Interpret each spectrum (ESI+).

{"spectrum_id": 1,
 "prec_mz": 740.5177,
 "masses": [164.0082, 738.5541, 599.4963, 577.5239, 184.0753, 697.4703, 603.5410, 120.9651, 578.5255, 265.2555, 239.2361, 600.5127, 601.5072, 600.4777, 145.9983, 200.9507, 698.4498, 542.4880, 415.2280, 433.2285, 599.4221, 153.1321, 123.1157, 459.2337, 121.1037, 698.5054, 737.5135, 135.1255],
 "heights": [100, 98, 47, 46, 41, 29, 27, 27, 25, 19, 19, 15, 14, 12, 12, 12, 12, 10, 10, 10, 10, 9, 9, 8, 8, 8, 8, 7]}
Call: Ion formula probably C39H76NNaO8P+. It comes off at 511 s.

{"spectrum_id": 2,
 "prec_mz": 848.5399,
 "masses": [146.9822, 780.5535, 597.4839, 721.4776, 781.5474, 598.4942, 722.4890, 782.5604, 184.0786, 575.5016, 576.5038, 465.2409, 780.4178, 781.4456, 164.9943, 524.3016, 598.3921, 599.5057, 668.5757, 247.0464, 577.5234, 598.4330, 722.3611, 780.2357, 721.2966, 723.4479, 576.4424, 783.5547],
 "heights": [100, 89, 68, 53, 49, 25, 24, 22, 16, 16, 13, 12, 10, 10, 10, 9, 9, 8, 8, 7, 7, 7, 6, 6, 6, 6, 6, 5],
 "annotation": ["C2H5NaO4P+", "", "", "", "", "", "", "", "", "", "", "", "", "", "", "", "", "", "", "", "", "", "", "", "", "", "", ""]}
Call: Ion formula probably C45H80NNaO10P+. This ion alone may not settle the call. It comes off at 518 s.

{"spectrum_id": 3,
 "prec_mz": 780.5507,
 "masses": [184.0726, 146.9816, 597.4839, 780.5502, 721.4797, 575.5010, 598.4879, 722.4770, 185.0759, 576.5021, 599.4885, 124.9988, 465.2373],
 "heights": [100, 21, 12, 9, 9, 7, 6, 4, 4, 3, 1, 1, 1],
 "annotation": ["", "C2H5NaO4P+", "", "C42H80NNaO8P+ precursor", "C39H71NaO8P+", "", "", "", "", "", "", "", ""]}
Call: Ion formula probably C42H80NNaO8P+. Likely class: Glycerophospholipids. It comes off at 504 s.

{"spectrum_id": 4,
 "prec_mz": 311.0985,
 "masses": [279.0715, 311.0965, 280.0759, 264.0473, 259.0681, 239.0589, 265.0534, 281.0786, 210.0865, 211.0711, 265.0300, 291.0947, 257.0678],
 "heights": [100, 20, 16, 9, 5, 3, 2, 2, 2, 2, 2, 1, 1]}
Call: Candidate ion formulas, none certain: C12H15N4O6+ (53% of fragment height). It comes off at 512 s.

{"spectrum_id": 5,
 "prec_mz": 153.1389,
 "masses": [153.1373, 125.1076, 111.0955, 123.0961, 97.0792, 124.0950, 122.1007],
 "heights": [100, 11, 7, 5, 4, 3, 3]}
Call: The ion is C9H17N2+. This scan alone may not settle the call. It comes off at 525 s.

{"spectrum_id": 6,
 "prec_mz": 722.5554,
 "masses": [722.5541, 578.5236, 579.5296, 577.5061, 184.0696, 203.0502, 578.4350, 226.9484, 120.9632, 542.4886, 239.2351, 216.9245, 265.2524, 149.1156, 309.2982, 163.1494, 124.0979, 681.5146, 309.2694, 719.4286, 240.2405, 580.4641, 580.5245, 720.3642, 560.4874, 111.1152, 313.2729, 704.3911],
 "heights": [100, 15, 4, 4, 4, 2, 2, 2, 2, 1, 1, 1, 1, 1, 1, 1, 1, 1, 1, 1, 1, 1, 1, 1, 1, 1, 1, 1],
 "annotation": ["C40H77NNaO8+ precursor", "", "", "", "", "", "", "", "", "C34H65NNaO2+", "", "", "C18H33O+", "", "", "", "", "", "", "", "", "", "C34H71NNaO4+", "", "C32H66NO6+", "", "C19H37O3+", ""]}
Call: Ion C40H77NNaO8+, likely [M+Na]+ of C40H77NO8; structure open. This scan alone may not settle the call. It comes off at 522 s.

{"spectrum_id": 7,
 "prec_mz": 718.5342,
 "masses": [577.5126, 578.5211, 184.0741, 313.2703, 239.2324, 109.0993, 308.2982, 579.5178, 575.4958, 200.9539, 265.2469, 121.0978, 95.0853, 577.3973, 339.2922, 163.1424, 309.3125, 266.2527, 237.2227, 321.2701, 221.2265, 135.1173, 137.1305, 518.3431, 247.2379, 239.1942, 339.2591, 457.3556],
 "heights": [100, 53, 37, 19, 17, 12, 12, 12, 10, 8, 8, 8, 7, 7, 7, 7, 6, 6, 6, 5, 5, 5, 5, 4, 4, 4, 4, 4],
 "annotation": ["", "", "C5H15NO4P+", "", "", "", "", "", "", "", "", "", "C7H11+", "", "", "", "", "", "", "", "C16H29+", "C10H15+", "", "", "", "", "", ""]}
Call: The ion is C39H77NO8P+. Likely class: Glycerophospholipids. This scan alone may not settle the call. It comes off at 506 s.

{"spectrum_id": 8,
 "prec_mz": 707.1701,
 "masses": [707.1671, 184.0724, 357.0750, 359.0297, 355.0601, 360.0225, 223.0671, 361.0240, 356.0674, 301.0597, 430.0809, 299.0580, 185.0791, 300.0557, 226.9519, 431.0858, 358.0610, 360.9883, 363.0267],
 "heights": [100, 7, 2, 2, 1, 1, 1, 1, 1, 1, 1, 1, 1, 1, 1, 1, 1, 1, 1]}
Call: Reads as siloxane background ion. This scan alone may not settle the call. It comes off at 517 s.

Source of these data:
Source given for the study: animalia
Acquired on: maXis
Preparation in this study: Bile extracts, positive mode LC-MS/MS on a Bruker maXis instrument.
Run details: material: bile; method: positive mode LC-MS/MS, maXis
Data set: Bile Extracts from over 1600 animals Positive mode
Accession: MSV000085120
